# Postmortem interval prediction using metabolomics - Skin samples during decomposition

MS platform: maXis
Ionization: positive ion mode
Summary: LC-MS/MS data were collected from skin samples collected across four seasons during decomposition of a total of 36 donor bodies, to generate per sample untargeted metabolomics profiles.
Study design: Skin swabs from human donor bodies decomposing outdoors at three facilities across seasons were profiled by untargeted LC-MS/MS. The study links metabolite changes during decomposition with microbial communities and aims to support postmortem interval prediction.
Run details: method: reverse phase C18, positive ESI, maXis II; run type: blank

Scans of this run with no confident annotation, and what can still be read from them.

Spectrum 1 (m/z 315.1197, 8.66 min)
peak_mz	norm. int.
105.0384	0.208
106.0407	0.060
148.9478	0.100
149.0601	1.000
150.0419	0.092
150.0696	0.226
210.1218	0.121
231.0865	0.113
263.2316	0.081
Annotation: [M+H]+ of C18H18O5, probably Diethylene glycol dibenzoate, O=C(OCCOCCOC(=O)c1ccccc1)c1ccccc1.
Assigned peaks: m/z 149.0601 C9H9O2+ (*CCOC(=O)c1ccccc1)
Ranked candidates for C18H18O5 [M+H]+: 0.82 Diethylene glycol dibenzoate, O=C(OCCOCCOC(=O)c1ccccc1)c1ccccc1 | 0.18 something else

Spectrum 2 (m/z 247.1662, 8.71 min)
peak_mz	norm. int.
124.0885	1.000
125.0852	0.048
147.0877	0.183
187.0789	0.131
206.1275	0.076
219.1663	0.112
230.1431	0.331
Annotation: Best ion formula, uncertain: C12H19N6+. A better scan would help confirm this.
Assigned peaks: m/z 124.0885 C6H10N3+

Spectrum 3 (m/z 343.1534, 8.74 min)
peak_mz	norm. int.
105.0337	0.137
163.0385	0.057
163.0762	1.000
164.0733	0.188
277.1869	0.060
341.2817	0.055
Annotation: [M+H]+ of C20H22O5, probably Di(propylene glycol) dibenzoate, CC(COCC(C)OC(=O)c1ccccc1)OC(=O)c1ccccc1. A better scan would help confirm this.
Assigned peaks: m/z 163.0762 C10H11O2+ (*CC(C)OC(=O)c1ccccc1) | m/z 163.0385 C9H7O3+ | m/z 105.0337 C7H5O+ benzoyl
Ranked candidates for C20H22O5 [M+H]+: 0.76 Di(propylene glycol) dibenzoate, CC(COCC(C)OC(=O)c1ccccc1)OC(=O)c1ccccc1 | 0.07 3-(3-benzoyloxypropoxy)propyl benzoate, O=C(OCCCOCCCOC(=O)c1ccccc1)c1ccccc1 | 0.06 2-(2-benzoyloxypropoxy)propyl benzoate, CC(COC(=O)c1ccccc1)OCC(C)OC(=O)c1ccccc1 | 0.11 something else

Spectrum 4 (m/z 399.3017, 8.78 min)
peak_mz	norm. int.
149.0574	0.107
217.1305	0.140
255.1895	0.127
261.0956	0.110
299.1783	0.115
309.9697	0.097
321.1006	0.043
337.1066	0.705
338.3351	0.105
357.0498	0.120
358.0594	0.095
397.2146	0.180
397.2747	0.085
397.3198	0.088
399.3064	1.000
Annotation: Best ion formula, uncertain: C28H40Na+. Another ion of the same compound would help confirm this.

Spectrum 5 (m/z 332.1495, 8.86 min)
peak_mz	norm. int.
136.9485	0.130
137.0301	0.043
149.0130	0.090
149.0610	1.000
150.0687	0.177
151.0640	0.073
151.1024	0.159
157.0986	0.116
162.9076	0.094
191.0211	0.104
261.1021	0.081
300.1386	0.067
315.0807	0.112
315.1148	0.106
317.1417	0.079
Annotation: Likely formula C18H18O5 ([M+NH4]+, ion C18H22NO5+).
Assigned peaks: m/z 149.0610 C9H9O2+
Ranked candidates for C18H18O5 [M+NH4]+: 0.37 Diethylene glycol dibenzoate, O=C(OCCOCCOC(=O)c1ccccc1)c1ccccc1 | 0.63 something else

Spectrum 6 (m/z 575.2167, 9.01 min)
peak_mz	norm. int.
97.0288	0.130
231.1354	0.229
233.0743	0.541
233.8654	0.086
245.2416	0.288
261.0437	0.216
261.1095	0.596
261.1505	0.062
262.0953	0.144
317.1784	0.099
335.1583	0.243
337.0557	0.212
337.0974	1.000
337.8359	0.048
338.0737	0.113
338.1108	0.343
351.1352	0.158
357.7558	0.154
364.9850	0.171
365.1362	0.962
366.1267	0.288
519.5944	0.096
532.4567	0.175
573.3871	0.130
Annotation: Best ion formula, uncertain: C31H36NaO9+. A better scan would help confirm this.
Assigned peaks: m/z 351.1352 C23H20NaO2+ | m/z 335.1583 C20H24NaO3+ | m/z 317.1784 C19H25O4+ | m/z 261.1505 C16H21O3+ | m/z 231.1354 C13H20NaO2+ | m/z 97.0288 C5H5O2+

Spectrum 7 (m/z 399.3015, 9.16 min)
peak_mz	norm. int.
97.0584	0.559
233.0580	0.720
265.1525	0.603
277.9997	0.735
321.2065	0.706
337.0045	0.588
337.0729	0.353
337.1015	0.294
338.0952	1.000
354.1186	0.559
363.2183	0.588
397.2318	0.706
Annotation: Best ion formula, uncertain: C28H40Na+. Another ion of the same compound would help confirm this.

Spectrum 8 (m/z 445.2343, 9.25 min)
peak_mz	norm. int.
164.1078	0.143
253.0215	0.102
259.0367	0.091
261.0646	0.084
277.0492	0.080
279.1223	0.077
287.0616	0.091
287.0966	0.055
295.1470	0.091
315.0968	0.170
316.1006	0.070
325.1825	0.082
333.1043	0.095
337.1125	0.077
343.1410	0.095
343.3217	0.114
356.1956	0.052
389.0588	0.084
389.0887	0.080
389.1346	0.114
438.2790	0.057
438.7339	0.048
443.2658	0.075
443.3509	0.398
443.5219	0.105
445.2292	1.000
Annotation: Best ion formula, uncertain: C20H39NaO7P+. A better scan would help confirm this.

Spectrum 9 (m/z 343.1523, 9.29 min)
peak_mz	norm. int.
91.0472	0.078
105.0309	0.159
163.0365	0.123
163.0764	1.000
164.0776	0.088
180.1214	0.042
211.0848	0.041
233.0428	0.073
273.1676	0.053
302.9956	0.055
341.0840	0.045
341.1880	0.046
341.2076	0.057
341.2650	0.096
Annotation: Likely formula C20H22O5 ([M+H]+, ion C20H23O5+). A better scan would help confirm this.
Assigned peaks: m/z 233.0428 C12H9O5+ | m/z 163.0764 C10H11O2+
Ranked candidates for C20H22O5 [M+H]+: 0.35 Di(propylene glycol) dibenzoate, CC(COCC(C)OC(=O)c1ccccc1)OC(=O)c1ccccc1 | 0.19 2-(2-benzoyloxypropoxy)propyl benzoate, CC(COC(=O)c1ccccc1)OCC(C)OC(=O)c1ccccc1 | 0.10 3-(3-benzoyloxypropoxy)propyl benzoate, O=C(OCCCOCCCOC(=O)c1ccccc1)c1ccccc1 | 0.03 3-(2-benzoyloxypropoxy)propyl benzoate, CC(COCCCOC(=O)c1ccccc1)OC(=O)c1ccccc1 | 0.33 something else

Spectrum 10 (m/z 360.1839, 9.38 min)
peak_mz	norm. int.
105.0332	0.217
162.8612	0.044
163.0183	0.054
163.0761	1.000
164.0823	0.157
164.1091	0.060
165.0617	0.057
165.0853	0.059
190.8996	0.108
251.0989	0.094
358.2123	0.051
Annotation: Tentatively Di(propylene glycol) dibenzoate, CC(COCC(C)OC(=O)c1ccccc1)OC(=O)c1ccccc1 (C20H22O5, [M+NH4]+). Class: Benzene and substituted derivatives.
Assigned peaks: m/z 163.0761 C10H11O2+ | m/z 105.0332 C7H5O+
Ranked candidates for C20H22O5 [M+NH4]+: 0.60 Di(propylene glycol) dibenzoate, CC(COCC(C)OC(=O)c1ccccc1)OC(=O)c1ccccc1 | 0.14 2-(2-benzoyloxypropoxy)propyl benzoate, CC(COC(=O)c1ccccc1)OCC(C)OC(=O)c1ccccc1 | 0.06 2-(1-benzoyloxypropan-2-yloxy)propyl benzoate, CC(COC(=O)c1ccccc1)OC(C)COC(=O)c1ccccc1 | 0.04 3-(3-benzoyloxypropoxy)propyl benzoate, O=C(OCCCOCCCOC(=O)c1ccccc1)c1ccccc1 | 0.16 something else

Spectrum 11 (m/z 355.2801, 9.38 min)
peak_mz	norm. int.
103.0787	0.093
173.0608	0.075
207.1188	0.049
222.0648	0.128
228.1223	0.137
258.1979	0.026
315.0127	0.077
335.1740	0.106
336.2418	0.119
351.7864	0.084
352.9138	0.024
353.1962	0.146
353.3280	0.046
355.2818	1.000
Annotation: Best ion formula, uncertain: C21H39O4+. A better scan would help confirm this.

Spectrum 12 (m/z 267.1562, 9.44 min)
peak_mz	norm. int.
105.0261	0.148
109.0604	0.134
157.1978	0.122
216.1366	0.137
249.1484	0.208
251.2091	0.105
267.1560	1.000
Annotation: Best ion formula, uncertain: C15H23O4+. A better scan would help confirm this.

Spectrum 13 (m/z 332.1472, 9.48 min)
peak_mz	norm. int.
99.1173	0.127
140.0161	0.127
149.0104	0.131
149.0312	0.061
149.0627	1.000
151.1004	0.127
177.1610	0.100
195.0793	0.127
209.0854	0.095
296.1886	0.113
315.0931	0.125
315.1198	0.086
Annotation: Ion formula C18H22NO5+; adduct and structure open. A better scan would help confirm this. Some main peaks are unassigned, so the spectrum may be mixed.

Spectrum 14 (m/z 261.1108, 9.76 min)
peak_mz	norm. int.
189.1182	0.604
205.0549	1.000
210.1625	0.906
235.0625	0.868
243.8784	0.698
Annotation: Ion formula C13H18NaO4+; adduct and structure open. Another ion of the same compound would help confirm this.

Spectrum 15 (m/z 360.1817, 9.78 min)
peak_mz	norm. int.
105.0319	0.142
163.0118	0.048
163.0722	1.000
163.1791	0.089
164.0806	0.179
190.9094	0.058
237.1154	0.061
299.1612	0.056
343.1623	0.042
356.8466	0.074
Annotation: Ion formula C20H26NO5+; adduct and structure open. A better scan would help confirm this. Some main peaks are unassigned, so the spectrum may be mixed.

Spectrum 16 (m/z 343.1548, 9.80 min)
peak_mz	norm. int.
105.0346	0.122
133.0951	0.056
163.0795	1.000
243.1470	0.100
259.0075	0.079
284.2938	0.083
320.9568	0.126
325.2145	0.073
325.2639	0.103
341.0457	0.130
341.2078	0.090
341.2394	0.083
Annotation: [M+H]+ of C20H22O5, probably Di(propylene glycol) dibenzoate, CC(COCC(C)OC(=O)c1ccccc1)OC(=O)c1ccccc1. Some main peaks are unassigned, so the spectrum may be mixed.

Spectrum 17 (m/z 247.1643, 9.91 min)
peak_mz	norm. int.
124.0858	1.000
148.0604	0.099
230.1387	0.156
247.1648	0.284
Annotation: Best ion formula, uncertain: C12H19N6+. A better scan would help confirm this.
Assigned peaks: m/z 247.1648 C12H19N6+ precursor | m/z 230.1387 C12H16N5+ | m/z 148.0604 C6H6N5+ | m/z 124.0858 C6H10N3+

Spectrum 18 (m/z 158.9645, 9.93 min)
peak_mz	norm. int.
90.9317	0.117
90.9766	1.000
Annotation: Likely salt cluster ion: C2H2O4Na3+. A better scan would help confirm this.

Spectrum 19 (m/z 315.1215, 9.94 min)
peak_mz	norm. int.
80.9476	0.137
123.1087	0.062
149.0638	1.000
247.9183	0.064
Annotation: Best ion formula, uncertain: C18H19O5+. A better scan would help confirm this. Some main peaks are unassigned, so the spectrum may be mixed.
